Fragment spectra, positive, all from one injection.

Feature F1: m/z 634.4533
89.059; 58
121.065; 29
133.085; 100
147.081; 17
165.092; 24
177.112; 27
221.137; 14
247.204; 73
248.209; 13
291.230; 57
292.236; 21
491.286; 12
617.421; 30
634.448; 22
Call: [M+NH4]+ of C33H60O10; best candidate, uncertain: Nonoxynol-9, CCCCCCCCCc1ccc(OCCOCCOCCOCCOCCOCCOCCOCCOCCO)cc1. Eluted at 6.9 min.

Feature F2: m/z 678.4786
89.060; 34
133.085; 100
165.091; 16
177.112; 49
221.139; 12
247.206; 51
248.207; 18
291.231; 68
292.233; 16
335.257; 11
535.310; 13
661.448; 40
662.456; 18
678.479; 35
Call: [M+NH4]+ of C35H64O11; a weak lead is CCCCCCCCCc1ccc(OCCOCCOCCOCCOCCOCCOCCOCCOCCOCCO)cc1 or something close to it. Eluted at 6.9 min.
Candidates for C35H64O11 [M+NH4]+, with the chance of each: CCCCCCCCCc1ccc(OCCOCCOCCOCCOCCOCCOCCOCCOCCOCCO)cc1, p=0.27; CCCCCCC(C)(C)c1ccc(OCCOCCOCCOCCOCCOCCOCCOCCOCCOCCO)cc1, p=0.16; CC(C)CC(C)CC(C)c1ccc(OCCOCCOCCOCCOCCOCCOCCOCCOCCOCCO)cc1, p=0.04; not listed, p=0.53
Peak formulas, by exact mass: 678.479 = C35H68NO11+ precursor; 535.310 = C26H47O11+; 335.257 = C21H35O3+; 291.231 = C19H31O2+; 247.206 = C17H27O+; 221.139 = C10H21O5+; 177.112 = C8H17O4+; 165.091 = C10H13O2+; 133.085 = C6H13O3+; 89.060 = C4H9O2+

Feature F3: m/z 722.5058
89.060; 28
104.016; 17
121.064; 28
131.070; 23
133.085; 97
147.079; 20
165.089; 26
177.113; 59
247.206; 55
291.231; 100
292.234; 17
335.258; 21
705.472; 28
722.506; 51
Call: [M+NH4]+ of C37H68O12; best candidate, uncertain: CCCCCCCCCc1ccc(OCCOCCOCCOCCOCCOCCOCCOCCOCCOCCOCCO)cc1. A better scan would help confirm this. Eluted at 7.0 min.
Candidates for C37H68O12 [M+NH4]+, with the chance of each: CCCCCCCCCc1ccc(OCCOCCOCCOCCOCCOCCOCCOCCOCCOCCOCCO)cc1, p=0.62; not listed, p=0.38
Peak formulas, by exact mass: 722.506 = C37H72NO12+ precursor; 335.258 = C21H35O3+; 291.231 = C19H31O2+; 247.206 = C17H27O+; 147.079 = C10H11O+; 133.085 = C6H13O3+; 131.070 = C6H11O3+; 121.064 = C8H9O+; 89.060 = C4H9O2+

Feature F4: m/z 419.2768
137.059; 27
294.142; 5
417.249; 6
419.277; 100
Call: Ion formula probably C23H40NaO5+. A better scan would help confirm this. Eluted at 7.1 min.
Peak formulas, by exact mass: 419.277 = C23H40NaO5+ precursor; 137.059 = C8H9O2+

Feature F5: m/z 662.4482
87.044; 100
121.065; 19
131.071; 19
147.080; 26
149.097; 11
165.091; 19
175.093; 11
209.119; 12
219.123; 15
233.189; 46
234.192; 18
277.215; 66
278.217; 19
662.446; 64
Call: [M+NH4]+ of C34H60O11; a weak lead is CCCCCCCCc1ccc(OCCOCCOCCOCCOCCOCCOCCOCCOCCOC(C)=O)cc1 or something close to it. Eluted at 7.1 min.
Candidates for C34H60O11 [M+NH4]+, with the chance of each: CCCCCCCCc1ccc(OCCOCCOCCOCCOCCOCCOCCOCCOCCOC(C)=O)cc1, p=0.22; CC(=O)OCCOCCOCCOCCOCCOCCOCCOCCOCCOc1ccc(C(C)(C)CC(C)(C)C)cc1 (in silico), p=0.06; not listed, p=0.72
Peak formulas, by exact mass: 662.446 = C34H64NO11+ precursor; 277.215 = C18H29O2+; 233.189 = C16H25O+; 219.123 = C10H19O5+; 209.119 = C15H15N+•; 165.091 = C10H13O2+; 149.097 = C10H13O+; 147.080 = C10H11O+; 131.071 = C6H11O3+; 121.065 = C8H9O+; 87.044 = C4H7O2+

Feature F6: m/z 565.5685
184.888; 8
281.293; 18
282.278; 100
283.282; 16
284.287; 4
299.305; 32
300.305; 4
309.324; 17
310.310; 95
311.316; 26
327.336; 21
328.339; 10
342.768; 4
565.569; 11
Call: Likely N-[2-(hexadecanoylamino)ethyl]octadecanamide, CCCCCCCCCCCCCCCCCC(=O)NCCNC(=O)CCCCCCCCCCCCCCC or a close isomer (C36H72N2O2, [M+H]+). Eluted at 9.4 min.
Candidates for C36H72N2O2 [M+H]+, with the chance of each: N-[2-(hexadecanoylamino)ethyl]octadecanamide, CCCCCCCCCCCCCCCCCC(=O)NCCNC(=O)CCCCCCCCCCCCCCC, p=0.73; not listed, p=0.27
Peak formulas, by exact mass: 565.569 = C36H73N2O2+ precursor; 327.336 = C20H43N2O+; 310.310 = C20H40NO+; 299.305 = C18H39N2O+; 282.278 = C18H36NO+

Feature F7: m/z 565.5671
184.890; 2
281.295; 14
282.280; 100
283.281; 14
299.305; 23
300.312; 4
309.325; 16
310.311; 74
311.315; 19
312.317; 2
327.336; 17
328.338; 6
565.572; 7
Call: Ion formula C36H73N2O2+; adduct and structure open. Eluted at 9.4 min.

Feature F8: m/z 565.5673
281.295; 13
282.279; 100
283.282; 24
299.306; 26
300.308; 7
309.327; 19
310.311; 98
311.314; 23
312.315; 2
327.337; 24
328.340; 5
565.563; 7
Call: Likely N-[2-(hexadecanoylamino)ethyl]octadecanamide, CCCCCCCCCCCCCCCCCC(=O)NCCNC(=O)CCCCCCCCCCCCCCC or a close isomer (C36H72N2O2, [M+H]+). Eluted at 9.5 min.

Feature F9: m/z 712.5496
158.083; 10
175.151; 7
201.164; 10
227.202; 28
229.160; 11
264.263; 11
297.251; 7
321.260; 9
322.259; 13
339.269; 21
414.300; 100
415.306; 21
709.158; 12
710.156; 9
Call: Ion formula C44H74NO6+; adduct and structure open. A better scan would help confirm this. Eluted at 9.5 min.

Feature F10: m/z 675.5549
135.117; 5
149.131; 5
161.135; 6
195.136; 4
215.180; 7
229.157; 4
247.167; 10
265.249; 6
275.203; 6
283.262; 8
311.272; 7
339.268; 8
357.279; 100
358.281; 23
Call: Likely formula C42H74O6 ([M+H]+, ion C42H75O6+). A better scan would help confirm this. Eluted at 9.6 min.
Candidates for C42H74O6 [M+H]+, with the chance of each: CCCCCCC(O)CCCCCCCCCCC(=O)OC1CCC2(C)C(C1)CC(O)C1C2CCC2(C)C(C(C)CCC(=O)O)CCC12 (in silico), p=0.11; CCCCCCCCCCCCCCCCCC(=O)OC1CCC2(C)C(C1)CC(O)C1C2CC(O)C2(C)C(C(C)CCC(=O)O)CCC12, p=0.04; not listed, p=0.85
Peak formulas, by exact mass: 357.279 = C24H37O2+; 339.268 = C24H35O+; 311.272 = C23H35+; 283.262 = C18H35O2+; 229.157 = C16H21O+; 149.131 = C11H17+; 135.117 = C10H15+

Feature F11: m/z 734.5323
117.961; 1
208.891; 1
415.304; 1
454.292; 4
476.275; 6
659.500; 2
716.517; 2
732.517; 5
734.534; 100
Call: Likely formula C44H73NO6 ([M+Na]+, ion C44H73NNaO6+). A better scan would help confirm this. Eluted at 9.8 min.
Candidates for C44H73NO6 [M+Na]+, with the chance of each: CCCCCC=CCC=CCCCCCCCC(=O)OC1CCC2(C)C(CCC3C2CC(O)C2(C)C(C(C)CCC(=O)NCC(=O)O)CCC32)C1, p=0.38; CCCCCC=CCC=CCCCCCCCC(=O)OC1CCC2(C)C(C1)CC(O)C1C2CCC2(C)C(C(C)CCC(=O)NCC(=O)O)CCC12 (in silico), p=0.04; not listed, p=0.58
Peak formulas, by exact mass: 734.534 = C44H73NNaO6+ precursor; 659.500 = C42H68NaO4+; 476.275 = C28H39NNaO4+; 454.292 = C26H41NNaO4+; 415.304 = C23H43O6+

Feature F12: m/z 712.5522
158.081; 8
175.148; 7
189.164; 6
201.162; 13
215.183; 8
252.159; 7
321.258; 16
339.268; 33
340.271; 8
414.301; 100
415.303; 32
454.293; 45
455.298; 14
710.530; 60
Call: [M+H]+ of C44H73NO6; a weak lead is CCCCCC=CCC=CCCCCCCCC(=O)OC1CCC2(C)C(CCC3C2CC(O)C2(C)C(C(C)CCC(=O)NCC(=O)O)CCC32)C1 or something close to it. Likely class: Steroids and steroid derivatives. Eluted at 9.8 min.
Candidates for C44H73NO6 [M+H]+, with the chance of each: CCCCCC=CCC=CCCCCCCCC(=O)OC1CCC2(C)C(CCC3C2CC(O)C2(C)C(C(C)CCC(=O)NCC(=O)O)CCC32)C1, p=0.57; not listed, p=0.43
Peak formulas, by exact mass: 454.293 = C28H40NO4+; 414.301 = C26H40NO3+; 339.268 = C24H35O+; 252.159 = C14H22NO3+; 189.164 = C14H21+; 175.148 = C13H19+; 158.081 = C7H12NO3+

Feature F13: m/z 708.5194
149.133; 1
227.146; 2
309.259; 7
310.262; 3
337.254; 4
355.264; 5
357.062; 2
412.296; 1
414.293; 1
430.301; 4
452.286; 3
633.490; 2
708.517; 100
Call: Ion formula C42H71NNaO6+; adduct and structure open. Another ion of the same compound would help confirm this. Eluted at 9.9 min.

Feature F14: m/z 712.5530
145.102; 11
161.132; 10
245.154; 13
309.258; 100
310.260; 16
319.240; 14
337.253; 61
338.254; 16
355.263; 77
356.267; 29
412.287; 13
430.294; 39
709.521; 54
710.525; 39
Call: Likely formula C44H73NO6 ([M+H]+, ion C44H74NO6+). Eluted at 9.9 min.

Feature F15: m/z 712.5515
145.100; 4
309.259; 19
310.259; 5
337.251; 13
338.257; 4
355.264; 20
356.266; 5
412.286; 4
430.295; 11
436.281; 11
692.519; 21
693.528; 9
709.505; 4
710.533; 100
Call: Likely formula C44H73NO6 ([M+H]+, ion C44H74NO6+). Eluted at 10.0 min.

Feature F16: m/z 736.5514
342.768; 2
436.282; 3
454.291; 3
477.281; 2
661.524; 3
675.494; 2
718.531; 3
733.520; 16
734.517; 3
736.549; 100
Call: Likely formula C44H75NO6 ([M+Na]+, ion C44H75NNaO6+). Eluted at 10.2 min.

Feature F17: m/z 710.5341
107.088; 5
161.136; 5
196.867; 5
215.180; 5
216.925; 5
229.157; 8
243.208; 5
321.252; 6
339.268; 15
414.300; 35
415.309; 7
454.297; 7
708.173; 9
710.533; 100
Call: Ion formula probably C44H72NO6+. A better scan would help confirm this. Eluted at 10.2 min.

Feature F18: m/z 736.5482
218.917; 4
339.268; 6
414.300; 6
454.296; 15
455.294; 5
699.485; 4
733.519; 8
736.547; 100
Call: Likely formula C44H75NO6 ([M+Na]+, ion C44H75NNaO6+). Likely class: Steroids and steroid derivatives. Eluted at 10.3 min.
Candidates for C44H75NO6 [M+Na]+, with the chance of each: CCCCCCCCC=CCCCCCCCC(=O)OC1CCC2(C)C(CCC3C2CC(O)C2(C)C(C(C)CCC(=O)NCC(=O)O)CCC32)C1 (in silico), p=0.17; not listed, p=0.83
Peak formulas, by exact mass: 736.547 = C44H75NNaO6+ precursor; 454.296 = C28H40NO4+; 414.300 = C26H40NO3+; 339.268 = C24H35O+

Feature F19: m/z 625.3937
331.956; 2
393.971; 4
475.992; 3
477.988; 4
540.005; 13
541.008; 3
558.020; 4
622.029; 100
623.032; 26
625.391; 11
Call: Ion formula probably C32H58NaO10+. Another ion of the same compound would help confirm this. Much of the strong signal is not assigned to this ion. Eluted at 10.4 min.

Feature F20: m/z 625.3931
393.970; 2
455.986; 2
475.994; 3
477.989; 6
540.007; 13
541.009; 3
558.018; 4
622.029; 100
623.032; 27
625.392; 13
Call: Ion formula probably C32H58NaO10+. Another ion of the same compound would help confirm this. Much of the strong signal is not assigned to this ion. Eluted at 10.6 min.

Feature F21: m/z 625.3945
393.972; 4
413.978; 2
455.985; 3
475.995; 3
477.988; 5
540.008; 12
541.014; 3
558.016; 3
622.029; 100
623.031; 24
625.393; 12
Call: Ion formula probably C34H57O10+. This spectrum alone may not be enough to confirm it. Much of the strong signal is not assigned to this ion. Eluted at 10.7 min.

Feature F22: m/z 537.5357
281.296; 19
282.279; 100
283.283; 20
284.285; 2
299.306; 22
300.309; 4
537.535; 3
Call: [M+H]+ of C34H68N2O2; a weak lead is N-[2-(hexadecanoylamino)ethyl]hexadecanamide, CCCCCCCCCCCCCCCC(=O)NCCNC(=O)CCCCCCCCCCCCCCC or something close to it. Likely class: Fatty Acyls. Eluted at 11.3 min.
Candidates for C34H68N2O2 [M+H]+, with the chance of each: N-[2-(hexadecanoylamino)ethyl]hexadecanamide, CCCCCCCCCCCCCCCC(=O)NCCNC(=O)CCCCCCCCCCCCCCC, p=0.68; not listed, p=0.32
Peak formulas, by exact mass: 537.535 = C34H69N2O2+ precursor; 282.279 = C18H36NO+

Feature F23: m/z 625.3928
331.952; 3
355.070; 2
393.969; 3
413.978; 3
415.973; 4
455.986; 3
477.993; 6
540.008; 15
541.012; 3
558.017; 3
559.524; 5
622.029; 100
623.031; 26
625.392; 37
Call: Ion formula probably C32H58NaO10+. Another ion of the same compound would help confirm this. Much of the strong signal is not assigned to this ion. Eluted at 11.3 min.

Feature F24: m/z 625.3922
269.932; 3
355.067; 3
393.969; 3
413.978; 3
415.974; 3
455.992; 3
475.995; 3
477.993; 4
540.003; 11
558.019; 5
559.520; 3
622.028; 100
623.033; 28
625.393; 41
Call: Ion formula C32H58NaO10+; adduct and structure open. Another ion of the same compound would help confirm this. Much of the strong signal is not assigned to this ion. Eluted at 11.4 min.

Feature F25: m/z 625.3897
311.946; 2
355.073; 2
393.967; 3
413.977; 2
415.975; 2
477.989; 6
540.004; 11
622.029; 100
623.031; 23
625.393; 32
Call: Ion formula probably C32H58NaO10+. Another ion of the same compound would help confirm this. Much of the strong signal is not assigned to this ion. Eluted at 11.4 min.

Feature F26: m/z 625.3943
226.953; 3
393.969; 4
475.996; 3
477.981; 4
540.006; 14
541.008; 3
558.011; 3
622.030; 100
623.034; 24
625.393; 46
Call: Ion formula probably C32H58NaO10+. Another ion of the same compound would help confirm this. Much of the strong signal is not assigned to this ion. Eluted at 11.5 min.

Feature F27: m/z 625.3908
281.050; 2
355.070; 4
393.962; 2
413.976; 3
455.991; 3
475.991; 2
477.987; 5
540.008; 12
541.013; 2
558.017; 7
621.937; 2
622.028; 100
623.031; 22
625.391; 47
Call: Ion formula probably C32H58NaO10+. Another ion of the same compound would help confirm this. Much of the strong signal is not assigned to this ion. Eluted at 11.6 min.

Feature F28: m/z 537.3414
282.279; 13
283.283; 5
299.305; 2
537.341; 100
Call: Ion formula probably C30H49O8+. A better scan would help confirm this. Eluted at 11.9 min.

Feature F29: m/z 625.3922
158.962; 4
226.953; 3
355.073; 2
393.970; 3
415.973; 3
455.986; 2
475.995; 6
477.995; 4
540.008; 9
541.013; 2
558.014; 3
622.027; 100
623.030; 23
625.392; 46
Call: Ion formula C32H58NaO10+; adduct and structure open. Another ion of the same compound would help confirm this. Much of the strong signal is not assigned to this ion. Eluted at 11.9 min.

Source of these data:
Sample origin: Homo sapiens
Mass spectrometer: maXis
Preparation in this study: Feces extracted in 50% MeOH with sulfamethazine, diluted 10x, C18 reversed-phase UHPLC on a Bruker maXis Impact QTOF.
Sample metadata: treatment: with buffer; material: feces; clinical group: HIV infection with opioid and methamphetamine addiction; method: C18 RP-UHPLC, Bruker maXis Impact; extract: 50% methanol
Data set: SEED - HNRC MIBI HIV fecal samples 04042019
Tags: CMI, SEED, HIV, fecal, Human
MassIVE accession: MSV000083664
